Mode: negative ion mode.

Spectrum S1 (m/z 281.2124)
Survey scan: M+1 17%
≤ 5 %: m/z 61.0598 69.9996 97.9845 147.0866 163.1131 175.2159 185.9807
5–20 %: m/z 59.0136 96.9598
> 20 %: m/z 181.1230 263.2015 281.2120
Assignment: Likely the lipid FA 17:2;O (C17H30O3, [M-H]-). RT = 10.2 min Collision energy 35.
Annotated peaks: 59.0136: C2H3O2-; 163.1131: C11H15O- loss of C6H14O2; 181.1230: C11H17O2- loss of C6H12O; 263.2015: C17H27O2- loss of H2O; 281.2120: C17H29O3- (precursor)

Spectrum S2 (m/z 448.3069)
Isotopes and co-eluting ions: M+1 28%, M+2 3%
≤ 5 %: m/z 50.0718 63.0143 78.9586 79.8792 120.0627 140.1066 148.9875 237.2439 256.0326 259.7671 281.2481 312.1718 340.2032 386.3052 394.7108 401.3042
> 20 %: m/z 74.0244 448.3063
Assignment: [M-H]- of C26H43NO5; probably glycodeoxycholic acid, CC(CCC(=O)NCC(=O)O)C1CCC2C3CCC4CC(O)CCC4(C)C3CC(O)C12C or a near isomer. Class: Steroids and steroid derivatives. A better scan would help confirm this. RT = 10.2 min Collision energy 35.
Chance of each structure for C26H43NO5 [M-H]-: glycodeoxycholic acid, CC(CCC(=O)NCC(=O)O)C1CCC2C3CCC4CC(O)CCC4(C)C3CC(O)C12C, p=31%; Glycoursodeoxycholic acid, CC(CCC(=O)NCC(=O)O)C1CCC2C3C(O)CC4CC(O)CCC4(C)C3CCC12C, p=9%; Glycohyodeoxycholic acid, CC(CCC(=O)NCC(=O)O)C1CCC2C3CC(O)C4CC(O)CCC4(C)C3CCC12C, p=6%; none of these, p=54%
Annotated peaks: 74.0244: C2H4NO2-; 281.2481: C18H33O2- loss of C8H9NO3; 448.3063: C26H42NO5- (precursor)

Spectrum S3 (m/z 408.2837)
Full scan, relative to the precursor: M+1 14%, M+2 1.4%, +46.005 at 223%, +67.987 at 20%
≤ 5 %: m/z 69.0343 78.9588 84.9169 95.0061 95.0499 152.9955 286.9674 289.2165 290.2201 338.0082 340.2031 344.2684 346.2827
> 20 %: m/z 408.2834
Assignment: The ion is C24H39O5-. What was isolated is the M+1 isotope of that ion. RT = 10.2 min Collision energy 35.

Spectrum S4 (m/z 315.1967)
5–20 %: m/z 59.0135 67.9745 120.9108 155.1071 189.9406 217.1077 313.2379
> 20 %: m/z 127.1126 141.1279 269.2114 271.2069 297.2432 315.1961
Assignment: Tentatively 15-deoxy-PGJ2, CCCCCC=CC=C1C(=O)C=CC1CC=CCCCC(=O)O or a related isomer (C20H28O3, [M-H]-). The spectrum may be mixed. RT = 10.3 min Collision energy 35.
Chance of each structure for C20H28O3 [M-H]-: 15-deoxy-PGJ2, CCCCCC=CC=C1C(=O)C=CC1CC=CCCCC(=O)O, p=44%; 15-deoxy-Delta(12,14)-prostaglandin A2, CCCCCC=CC=C1C=CC(=O)C1CC=CCCCC(=O)O, p=8%; none of these, p=48%
Annotated peaks: 59.0135: C2H3O2-; 127.1126: C8H15O- loss of C12H12O2; 141.1279: C9H17O- loss of C11H10O2; 155.1071: C9H15O2- loss of C11H12O; 271.2069: C19H27O- loss of CO2; 315.1961: C20H27O3- (precursor)

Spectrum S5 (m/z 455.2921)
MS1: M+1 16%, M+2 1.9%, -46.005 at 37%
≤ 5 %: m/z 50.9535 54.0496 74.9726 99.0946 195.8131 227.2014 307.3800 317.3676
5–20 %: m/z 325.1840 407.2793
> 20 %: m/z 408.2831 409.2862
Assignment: The ion is C25H41O7-. What was isolated is the M+2 isotope of that ion. RT = 10.2 min Collision energy 35.

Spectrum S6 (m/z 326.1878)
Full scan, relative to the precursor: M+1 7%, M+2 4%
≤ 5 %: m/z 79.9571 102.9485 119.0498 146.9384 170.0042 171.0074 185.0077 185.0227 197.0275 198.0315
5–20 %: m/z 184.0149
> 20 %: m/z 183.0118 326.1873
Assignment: Ion C18H29O3S-, likely [M-H]- of C18H30O3S; structure open. Class: Benzene and substituted derivatives. What was isolated is the M+1 isotope of that ion. RT = 10.2 min Collision energy 35.

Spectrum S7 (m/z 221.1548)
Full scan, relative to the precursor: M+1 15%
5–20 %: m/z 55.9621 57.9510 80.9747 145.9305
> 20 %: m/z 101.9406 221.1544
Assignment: Best ion formula, uncertain: C14H21O2-. RT = 10.3 min Collision energy 35.

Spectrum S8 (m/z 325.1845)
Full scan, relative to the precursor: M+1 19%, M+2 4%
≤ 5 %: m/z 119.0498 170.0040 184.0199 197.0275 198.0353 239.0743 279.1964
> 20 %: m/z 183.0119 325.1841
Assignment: Tentatively 4-dodecan-6-ylbenzenesulfonic acid, CCCCCCC(CCCCC)c1ccc(S(=O)(=O)O)cc1 or a related isomer (C18H30O3S, [M-H]-). Class: Benzene and substituted derivatives. RT = 10.2 min Collision energy 35.
Chance of each structure for C18H30O3S [M-H]-: 4-dodecan-3-ylbenzenesulfonic acid, CCCCCCCCCC(CC)c1ccc(S(=O)(=O)O)cc1, p=30%; 4-dodecan-2-ylbenzenesulfonic acid, CCCCCCCCCCC(C)c1ccc(S(=O)(=O)O)cc1, p=9%; 4-dodecan-6-ylbenzenesulfonic acid, CCCCCCC(CCCCC)c1ccc(S(=O)(=O)O)cc1, p=3%; 4-(4,6,8-trimethylnonan-3-yl)benzenesulfonic acid, CCC(c1ccc(S(=O)(=O)O)cc1)C(C)CC(C)CC(C)C, p=3%; none of these, p=55%
Annotated peaks: 183.0119: C8H7O3S- loss of C10H22; 184.0199: C8H8O3S-•; 197.0275: C9H9O3S- loss of C9H20; 325.1841: C18H29O3S- (precursor)

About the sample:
Organism: Homo sapiens
Mass spectrometer: Thermo Fusion Tribrid Orbitrap
Preparation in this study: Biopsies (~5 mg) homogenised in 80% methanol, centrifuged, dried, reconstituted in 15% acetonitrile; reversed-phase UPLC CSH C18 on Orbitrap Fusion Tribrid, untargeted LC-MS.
Treatment: before FMT-AID
Clinical group: ulcerative colitis
Material: colon biopsy
Sample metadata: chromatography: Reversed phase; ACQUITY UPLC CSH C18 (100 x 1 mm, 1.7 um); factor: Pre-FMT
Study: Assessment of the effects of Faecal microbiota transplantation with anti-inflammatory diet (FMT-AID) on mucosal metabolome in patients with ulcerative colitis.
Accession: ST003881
